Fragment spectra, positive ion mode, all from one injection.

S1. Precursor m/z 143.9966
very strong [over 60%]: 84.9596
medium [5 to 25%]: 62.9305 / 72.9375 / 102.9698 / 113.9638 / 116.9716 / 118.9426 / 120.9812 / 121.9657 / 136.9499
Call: Likely inorganic or metal-containing ion. Estimated probability 0.80. RT = 12.3 min

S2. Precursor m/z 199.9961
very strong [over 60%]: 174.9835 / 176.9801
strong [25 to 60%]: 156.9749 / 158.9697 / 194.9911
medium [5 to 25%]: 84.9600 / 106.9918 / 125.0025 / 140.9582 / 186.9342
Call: Likely inorganic or metal-containing ion. Estimated probability 0.80. RT = 12.4 min

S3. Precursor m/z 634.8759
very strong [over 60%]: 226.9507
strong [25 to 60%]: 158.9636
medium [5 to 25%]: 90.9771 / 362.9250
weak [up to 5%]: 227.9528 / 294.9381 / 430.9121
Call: Likely inorganic or metal-containing ion. Estimated probability 0.80. RT = 12.2 min

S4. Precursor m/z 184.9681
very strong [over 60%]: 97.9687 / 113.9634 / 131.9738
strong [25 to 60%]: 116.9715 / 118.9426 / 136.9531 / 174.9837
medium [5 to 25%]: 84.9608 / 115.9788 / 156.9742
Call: Likely inorganic or metal-containing ion. Estimated probability 0.80. RT = 12.5 min

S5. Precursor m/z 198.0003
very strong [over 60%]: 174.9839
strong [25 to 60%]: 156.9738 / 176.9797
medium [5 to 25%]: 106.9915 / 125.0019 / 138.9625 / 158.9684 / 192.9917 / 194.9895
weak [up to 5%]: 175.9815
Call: Likely inorganic or metal-containing ion. Estimated probability 0.80. RT = 12.5 min

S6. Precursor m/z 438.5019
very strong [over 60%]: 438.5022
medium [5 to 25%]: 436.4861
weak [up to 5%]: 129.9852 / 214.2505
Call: Ion formula probably C30H64N+. This scan alone may not settle the call. RT = 11.9 min

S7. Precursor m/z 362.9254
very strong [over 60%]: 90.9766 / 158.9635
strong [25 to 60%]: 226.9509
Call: Likely inorganic or metal-containing ion. Estimated probability 0.80. RT = 12.2 min

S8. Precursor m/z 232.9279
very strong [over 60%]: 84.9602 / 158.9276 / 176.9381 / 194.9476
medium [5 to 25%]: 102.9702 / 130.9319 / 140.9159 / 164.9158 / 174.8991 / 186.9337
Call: Likely inorganic or metal-containing ion. Estimated probability 0.80. RT = 12.3 min

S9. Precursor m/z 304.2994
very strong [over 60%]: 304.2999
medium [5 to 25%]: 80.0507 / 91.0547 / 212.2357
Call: Ion formula probably C21H38N+. RT = 12.1 min

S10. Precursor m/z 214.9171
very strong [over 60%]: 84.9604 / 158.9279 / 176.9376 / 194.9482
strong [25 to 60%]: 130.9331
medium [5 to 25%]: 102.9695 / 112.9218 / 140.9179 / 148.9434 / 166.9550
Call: Likely inorganic or metal-containing ion. Estimated probability 0.80. RT = 12.3 min

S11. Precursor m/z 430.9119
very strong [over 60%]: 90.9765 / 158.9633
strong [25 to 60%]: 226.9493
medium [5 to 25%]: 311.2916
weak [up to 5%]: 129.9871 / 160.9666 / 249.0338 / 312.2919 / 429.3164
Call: Likely inorganic or metal-containing ion. Estimated probability 0.80. RT = 11.8 min

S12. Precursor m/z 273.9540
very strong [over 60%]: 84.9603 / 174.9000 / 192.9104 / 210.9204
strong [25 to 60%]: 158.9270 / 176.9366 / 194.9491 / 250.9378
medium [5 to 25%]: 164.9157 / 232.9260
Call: Likely inorganic or metal-containing ion. Estimated probability 0.80. RT = 12.3 min

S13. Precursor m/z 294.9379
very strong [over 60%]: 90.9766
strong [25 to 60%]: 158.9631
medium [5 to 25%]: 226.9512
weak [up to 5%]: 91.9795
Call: Likely inorganic or metal-containing ion. Estimated probability 0.80. RT = 12.0 min

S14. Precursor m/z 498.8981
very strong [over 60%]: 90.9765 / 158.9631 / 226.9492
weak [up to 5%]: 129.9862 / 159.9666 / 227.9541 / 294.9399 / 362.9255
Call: Probably not a sample metabolite as such: salt cluster ion, C7H3O10F6Na6+. Estimated probability 0.96. RT = 11.8 min

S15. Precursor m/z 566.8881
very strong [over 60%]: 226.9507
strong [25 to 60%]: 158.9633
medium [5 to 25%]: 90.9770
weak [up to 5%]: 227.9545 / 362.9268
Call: Likely inorganic or metal-containing ion. Estimated probability 0.80. RT = 12.2 min

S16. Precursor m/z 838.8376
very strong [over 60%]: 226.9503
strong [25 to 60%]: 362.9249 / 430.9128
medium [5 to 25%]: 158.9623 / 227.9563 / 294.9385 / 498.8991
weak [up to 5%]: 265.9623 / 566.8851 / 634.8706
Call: Probably not a sample metabolite as such: salt cluster ion, C12H8O20F6Na11+. Estimated probability 0.89. RT = 11.9 min

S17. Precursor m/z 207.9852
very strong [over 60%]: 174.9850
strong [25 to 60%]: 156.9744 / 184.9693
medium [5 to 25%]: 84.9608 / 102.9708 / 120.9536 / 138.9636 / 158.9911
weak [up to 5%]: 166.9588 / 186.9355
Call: Likely inorganic or metal-containing ion. Estimated probability 0.80. RT = 12.5 min

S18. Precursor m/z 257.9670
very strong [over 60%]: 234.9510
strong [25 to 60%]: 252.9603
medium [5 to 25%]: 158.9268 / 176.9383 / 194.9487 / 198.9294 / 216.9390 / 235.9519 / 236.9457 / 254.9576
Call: Likely inorganic or metal-containing ion. Estimated probability 0.80. RT = 12.4 min

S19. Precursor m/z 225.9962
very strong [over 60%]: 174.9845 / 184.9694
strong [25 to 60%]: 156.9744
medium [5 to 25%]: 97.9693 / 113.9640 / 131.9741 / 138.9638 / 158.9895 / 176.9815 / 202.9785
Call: Likely inorganic or metal-containing ion. Estimated probability 0.80. RT = 12.5 min

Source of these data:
Species: Mus musculus
MS platform: impact
Preparation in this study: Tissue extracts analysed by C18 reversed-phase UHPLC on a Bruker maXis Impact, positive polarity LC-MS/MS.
Run details: method: C18 RP-UHPLC positive maXis Impact; material: vagina
Accession: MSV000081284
